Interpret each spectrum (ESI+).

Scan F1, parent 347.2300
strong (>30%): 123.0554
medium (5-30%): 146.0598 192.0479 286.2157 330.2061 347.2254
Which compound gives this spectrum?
Candidate ion formulas, none certain: C15H31N4O5+ (60% of fragment height); C18H32N2NaO3+ (72% of fragment height). RT 4.8 min.

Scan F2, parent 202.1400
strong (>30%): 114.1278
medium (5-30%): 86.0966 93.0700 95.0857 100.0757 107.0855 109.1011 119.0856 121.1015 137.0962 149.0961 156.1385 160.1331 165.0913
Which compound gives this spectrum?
Unassigned. RT 4.8 min.

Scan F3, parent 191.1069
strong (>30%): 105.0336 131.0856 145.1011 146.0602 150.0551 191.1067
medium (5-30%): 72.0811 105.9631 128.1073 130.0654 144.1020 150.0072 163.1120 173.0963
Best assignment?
The ion is C12H15O2+. This scan alone may not settle the call. RT 4.8 min.

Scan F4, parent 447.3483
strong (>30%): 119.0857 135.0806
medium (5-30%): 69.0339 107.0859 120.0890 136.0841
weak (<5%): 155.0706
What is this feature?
Best ion formula, uncertain: C28H47O4+. This scan alone may not settle the call. Confidence 0.76. RT 4.8 min.
Fragment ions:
- 69.0339 C4H5O+
- 107.0859 C8H11+
- 119.0857 C9H11+
- 135.0806 C9H11O+
- 155.0706 C8H11O3+

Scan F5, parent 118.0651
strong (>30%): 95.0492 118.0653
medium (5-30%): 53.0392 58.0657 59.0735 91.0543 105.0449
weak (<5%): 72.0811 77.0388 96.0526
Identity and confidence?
The ion is C8H8N+. RT 4.8 min.

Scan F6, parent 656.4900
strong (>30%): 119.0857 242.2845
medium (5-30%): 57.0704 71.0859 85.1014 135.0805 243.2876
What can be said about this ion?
Candidate ion formulas, none certain: C40H66NO6+ (90% of fragment height). If C40H66NO6+: assigned ions: 242.2845 C16H36N+, 135.0805 C9H11O+, 119.0857 C9H11+, 85.1014 C6H13+, 71.0859 C5H11+, 57.0704 C4H9+. RT 4.9 min.

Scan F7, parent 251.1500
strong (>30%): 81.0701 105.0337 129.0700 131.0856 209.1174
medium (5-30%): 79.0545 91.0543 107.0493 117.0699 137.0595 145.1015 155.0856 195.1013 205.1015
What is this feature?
Small ions: 155.0856 C12H11+, 131.0856 C10H11+, 117.0699 C9H9+, 91.0543 C7H7+. RT 4.9 min.

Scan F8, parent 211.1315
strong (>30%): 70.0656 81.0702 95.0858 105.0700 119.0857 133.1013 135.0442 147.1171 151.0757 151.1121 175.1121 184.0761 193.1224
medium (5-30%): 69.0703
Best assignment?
Small ions: 151.1121 C10H15O+, 147.1171 C11H15+, 133.1013 C10H13+, 119.0857 C9H11+, 105.0700 C8H9+, 95.0858 C7H11+, 81.0702 C6H9+, 69.0703 C5H9+. RT 4.9 min.

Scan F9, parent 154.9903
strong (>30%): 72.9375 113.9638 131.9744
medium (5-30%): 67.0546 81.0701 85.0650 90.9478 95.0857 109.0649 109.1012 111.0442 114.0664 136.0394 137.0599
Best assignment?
Reads as iron adduct ion (FeC4H7N2O+). Confidence 0.93. RT 4.9 min.

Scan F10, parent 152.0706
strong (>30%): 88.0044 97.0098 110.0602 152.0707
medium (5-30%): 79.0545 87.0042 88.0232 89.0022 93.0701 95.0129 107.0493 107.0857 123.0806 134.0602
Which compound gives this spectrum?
Tentatively Acetaminophen, CC(=O)Nc1ccc(O)cc1 (C8H9NO2, [M+H]+). Confidence 0.58. RT 4.9 min.
Structure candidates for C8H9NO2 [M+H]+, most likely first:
- Acetaminophen, CC(=O)Nc1ccc(O)cc1 0.58
- other 0.42
Fragment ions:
- 79.0545 C6H7+
- 93.0701 C7H9+
- 95.0129 C5H3O2+
- 107.0493 C7H7O+
- 110.0602 C6H8NO+
- 134.0602 C8H8NO+
- 152.0707 precursor

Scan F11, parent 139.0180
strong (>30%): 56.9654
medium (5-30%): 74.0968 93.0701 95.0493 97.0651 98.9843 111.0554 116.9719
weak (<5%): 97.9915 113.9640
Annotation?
Reads as calcium adduct ion (CaC4H7N2O+). Confidence 0.79. RT 4.9 min.

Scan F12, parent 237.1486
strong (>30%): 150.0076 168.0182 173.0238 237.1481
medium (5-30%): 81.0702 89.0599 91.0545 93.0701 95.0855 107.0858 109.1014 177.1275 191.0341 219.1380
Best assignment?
The ion is C14H21O3+. Confidence 1.00. RT 4.9 min.
Fragment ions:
- 81.0702 C6H9+
- 91.0545 C7H7+
- 93.0701 C7H9+
- 95.0855 C7H11+
- 107.0858 C8H11+
- 109.1014 C8H13+
- 177.1275 C12H17O+
- 219.1380 C14H19O2+
- 237.1481 precursor

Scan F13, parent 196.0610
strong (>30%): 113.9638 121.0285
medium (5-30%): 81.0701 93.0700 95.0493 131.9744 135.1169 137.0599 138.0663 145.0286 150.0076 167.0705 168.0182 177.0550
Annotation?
The ion is C9H10NO4+. RT 4.9 min.

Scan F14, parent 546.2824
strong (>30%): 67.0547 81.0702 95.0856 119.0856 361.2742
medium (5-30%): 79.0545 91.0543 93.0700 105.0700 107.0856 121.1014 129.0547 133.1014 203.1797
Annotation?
Tentatively the lipid LPS 20:4 (C26H44NO9P, [M+H]+). Confidence 0.54. RT 5.0 min.
Fragment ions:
- 67.0547 C5H7+
- 79.0545 C6H7+
- 81.0702 C6H9+
- 91.0543 C7H7+
- 93.0700 C7H9+
- 95.0856 C7H11+
- 105.0700 C8H9+
- 107.0856 C8H11+
- 119.0856 C9H11+
- 121.1014 C9H13+
- 129.0547 C6H9O3+
- 133.1014 C10H13+
- 203.1797 C15H23+
- 361.2742 C23H37O3+

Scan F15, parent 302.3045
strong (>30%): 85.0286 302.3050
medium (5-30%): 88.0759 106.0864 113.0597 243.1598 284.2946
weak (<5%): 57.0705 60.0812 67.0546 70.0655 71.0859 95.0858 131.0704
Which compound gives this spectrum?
Likely formula C18H36O2 ([M+NH4]+, ion C18H40NO2+). RT 5.0 min.

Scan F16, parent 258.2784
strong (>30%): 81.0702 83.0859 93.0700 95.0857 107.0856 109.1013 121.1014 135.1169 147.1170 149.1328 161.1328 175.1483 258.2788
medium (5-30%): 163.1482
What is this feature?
The ion is C16H36NO+. This scan alone may not settle the call. RT 5.0 min.

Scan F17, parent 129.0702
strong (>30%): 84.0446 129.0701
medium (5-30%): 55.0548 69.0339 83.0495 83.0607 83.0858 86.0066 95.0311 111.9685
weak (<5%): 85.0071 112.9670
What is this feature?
Best ion formula, uncertain: C10H9+. RT 5.0 min.

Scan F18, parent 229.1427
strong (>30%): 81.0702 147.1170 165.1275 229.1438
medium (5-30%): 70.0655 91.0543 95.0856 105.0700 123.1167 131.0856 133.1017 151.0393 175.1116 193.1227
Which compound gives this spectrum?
Mass differences fit 2 H2O to 193.1227, 3 H2O to 175.1116, CH2O2 + H2O to 165.1275. Small ions: 123.1167 C9H15+, 95.0856 C7H11+, 81.0702 C6H9+, 70.0655 C4H8N+. RT 5.0 min.

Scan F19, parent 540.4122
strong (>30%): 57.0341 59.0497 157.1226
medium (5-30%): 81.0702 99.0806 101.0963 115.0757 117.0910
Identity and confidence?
Likely formula C27H54O9 ([M+NH4]+, ion C27H58NO9+). Likely class: Organooxygen compounds. Confidence 0.89. RT 5.0 min.
Structure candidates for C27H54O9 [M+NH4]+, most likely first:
- C=CCOCC(C)OCC(C)OCC(C)OCC(C)OCC(C)OCC(C)OCC(C)OCC(C)O (in silico) 0.19
- C=CCOC(C)COC(C)COC(C)COC(C)COC(C)COC(C)COC(C)COC(C)CO (in silico) 0.03
- other 0.78
Fragment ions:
- 57.0341 C3H5O+
- 59.0497 C3H7O+
- 81.0702 C6H9+
- 99.0806 C6H11O+
- 101.0963 C6H13O+
- 115.0757 C6H11O2+
- 117.0910 C6H13O2+
- 157.1226 C9H17O2+

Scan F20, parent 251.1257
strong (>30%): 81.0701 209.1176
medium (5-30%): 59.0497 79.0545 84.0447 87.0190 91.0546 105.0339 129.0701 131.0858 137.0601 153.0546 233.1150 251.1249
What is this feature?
Best ion formula, uncertain: C12H20NaO4+. This spectrum alone may not be enough to confirm it. Confidence 0.74. RT 5.0 min.
Fragment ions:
- 59.0497 C3H7O+
- 79.0545 C6H7+
- 81.0701 C6H9+
- 91.0546 C7H7+
- 105.0339 C7H5O+
- 129.0701 C10H9+
- 131.0858 C10H11+
- 137.0601 C8H9O2+
- 153.0546 C8H9O3+
- 209.1176 C12H17O3+
- 233.1150 C12H18NaO3+
- 251.1249 precursor

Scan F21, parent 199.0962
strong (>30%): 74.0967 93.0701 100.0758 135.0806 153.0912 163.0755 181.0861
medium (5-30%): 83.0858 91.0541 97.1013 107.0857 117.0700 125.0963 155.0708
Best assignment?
Likely formula C10H14O4 ([M+H]+, ion C10H15O4+). Confidence 0.88. RT 5.0 min.
Fragment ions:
- 83.0858 C6H11+
- 91.0541 C7H7+
- 93.0701 C7H9+
- 97.1013 C7H13+
- 107.0857 C8H11+
- 117.0700 C9H9+
- 125.0963 C8H13O+
- 135.0806 C9H11O+
- 153.0912 C9H13O2+
- 155.0708 C8H11O3+
- 163.0755 C10H11O2+
- 181.0861 C10H13O3+

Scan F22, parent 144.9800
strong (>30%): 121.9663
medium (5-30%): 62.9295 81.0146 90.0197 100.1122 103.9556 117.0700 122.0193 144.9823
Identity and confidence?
Reads as inorganic or metal-containing ion. This scan alone may not settle the call. Confidence 0.78. RT 5.1 min.

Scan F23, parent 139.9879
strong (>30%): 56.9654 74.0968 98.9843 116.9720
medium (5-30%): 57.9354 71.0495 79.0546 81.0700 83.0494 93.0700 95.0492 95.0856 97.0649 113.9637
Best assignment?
Reads as inorganic or metal-containing ion. This scan alone may not settle the call. Confidence 0.78. RT 5.1 min.

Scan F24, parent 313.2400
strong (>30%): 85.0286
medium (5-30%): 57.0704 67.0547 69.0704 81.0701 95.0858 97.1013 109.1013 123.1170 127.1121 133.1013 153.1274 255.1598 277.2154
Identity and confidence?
Small ions: 123.1170 C9H15+, 109.1013 C8H13+, 97.1013 C7H13+, 95.0858 C7H11+, 85.0286 C4H5O2+, 81.0701 C6H9+, 69.0704 C5H9+, 67.0547 C5H7+, 57.0704 C4H9+. RT 5.1 min.

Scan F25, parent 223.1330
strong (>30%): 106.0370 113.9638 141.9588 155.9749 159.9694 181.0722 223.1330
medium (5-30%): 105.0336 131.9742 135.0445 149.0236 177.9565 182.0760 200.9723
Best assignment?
Best ion formula, uncertain: C13H19O3+. This scan alone may not settle the call. Much of the strong signal is not assigned to this ion. RT 5.1 min.

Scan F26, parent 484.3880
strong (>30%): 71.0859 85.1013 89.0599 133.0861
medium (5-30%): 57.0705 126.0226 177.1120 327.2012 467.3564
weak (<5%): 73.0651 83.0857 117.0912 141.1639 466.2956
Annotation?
[M+NH4]+ of C24H50O8; a weak lead is CCCCCCCCCCOCCOCCOCCOCCOCCOCCOCCO or something close to it. Likely class: Organooxygen compounds. Confidence 0.66. RT 5.1 min.
Structure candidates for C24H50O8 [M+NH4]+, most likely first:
- CCCCCCCCCCOCCOCCOCCOCCOCCOCCOCCO 0.66
- other 0.34
Fragment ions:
- 57.0705 C4H9+
- 71.0859 C5H11+
- 73.0651 C4H9O+
- 83.0857 C6H11+
- 85.1013 C6H13+
- 89.0599 C4H9O2+
- 117.0912 C6H13O2+
- 133.0861 C6H13O3+
- 141.1639 C10H21+
- 177.1120 C8H17O4+
- 327.2012 C14H31O8+
- 467.3564 C24H51O8+

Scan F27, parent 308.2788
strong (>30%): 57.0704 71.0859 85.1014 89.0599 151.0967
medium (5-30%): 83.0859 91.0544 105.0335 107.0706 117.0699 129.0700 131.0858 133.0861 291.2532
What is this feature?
[M+NH4]+ of C16H34O4; a weak lead is 2-[2-(2-decoxyethoxy)ethoxy]ethanol, CCCCCCCCCCOCCOCCOCCO or something close to it. Likely class: Organooxygen compounds. Confidence 0.51. RT 5.1 min.
Structure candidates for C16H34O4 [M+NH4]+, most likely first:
- 2-[2-(2-decoxyethoxy)ethoxy]ethanol, CCCCCCCCCCOCCOCCOCCO 0.32
- 2-[2-[2-(7-methylnonoxy)ethoxy]ethoxy]ethanol, CCC(C)CCCCCCOCCOCCOCCO 0.06
- 2-[2-[2-(8-methylnonoxy)ethoxy]ethoxy]ethanol, CC(C)CCCCCCCOCCOCCOCCO 0.05
- 2-[2-[2-(3-methylnonoxy)ethoxy]ethoxy]ethanol, CCCCCCC(C)CCOCCOCCOCCO 0.04
- 2-[2-[2-(2-methylnonoxy)ethoxy]ethoxy]ethanol, CCCCCCCC(C)COCCOCCOCCO 0.03
- other 0.50
Fragment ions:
- 57.0704 C4H9+
- 71.0859 C5H11+
- 83.0859 C6H11+
- 85.1014 C6H13+
- 91.0544 C7H7+
- 107.0706 C4H11O3+
- 151.0967 C6H15O4+
- 291.2532 C16H35O4+

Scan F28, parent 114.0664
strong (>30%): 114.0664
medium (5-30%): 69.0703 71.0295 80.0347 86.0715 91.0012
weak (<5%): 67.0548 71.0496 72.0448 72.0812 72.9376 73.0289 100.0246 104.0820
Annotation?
Best ion formula, uncertain: C4H8N3O+. RT 5.1 min.

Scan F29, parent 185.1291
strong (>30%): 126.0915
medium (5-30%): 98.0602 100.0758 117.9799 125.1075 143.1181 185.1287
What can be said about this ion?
Likely formula C9H16N2O2 ([M+H]+, ion C9H17N2O2+). Confidence 0.87. RT 5.1 min.
Structure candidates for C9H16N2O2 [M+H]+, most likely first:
- N-[3-(2-oxopyrrolidin-1-yl)propyl]acetamide, CC(=O)NCCCN1CCCC1=O 0.43
- other 0.57
Fragment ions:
- 98.0602 C5H8NO+
- 100.0758 C5H10NO+
- 125.1075 C7H13N2+
- 126.0915 C7H12NO+
- 143.1181 C7H15N2O+
- 185.1287 precursor

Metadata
Organism or sample type: Homo sapiens
Acquired on: Q Exactive
Material: urine
Clinical group: healthy
Extract: methanol
Method: C18 positive ESI, Q Exactive
Project: Amerindians UrbanizationGradient
Keywords: feces, urine, skin, urban
